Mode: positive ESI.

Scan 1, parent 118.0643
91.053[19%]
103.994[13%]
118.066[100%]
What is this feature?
Best ion formula, uncertain: C8H8N+. Possibly formed in the source. Estimated probability 0.78. Retention 1.3 min.

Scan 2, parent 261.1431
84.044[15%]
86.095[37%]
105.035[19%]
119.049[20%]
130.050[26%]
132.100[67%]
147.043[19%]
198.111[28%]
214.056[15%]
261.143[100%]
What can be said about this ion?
Best ion formula, uncertain: C11H21N2O5+. Retention 1.4 min.

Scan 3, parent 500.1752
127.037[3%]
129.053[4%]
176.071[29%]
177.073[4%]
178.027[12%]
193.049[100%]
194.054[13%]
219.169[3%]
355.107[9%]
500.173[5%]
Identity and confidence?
Likely formula C22H29NO12 ([M+H]+, ion C22H30NO12+). Estimated probability 0.77. Retention 1.7 min.

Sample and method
Sample origin: Citrus sinensis
Instrument: maXis 4G
Preparation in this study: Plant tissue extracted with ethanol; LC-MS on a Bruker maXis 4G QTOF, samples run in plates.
Material: Roots
Strain: Ruby Red
Genotype: rootstock: 897 (Cleo x Flying Dragon Trifoliate)
Health: Non-Survivor
Hlb disease rating: 3
Study: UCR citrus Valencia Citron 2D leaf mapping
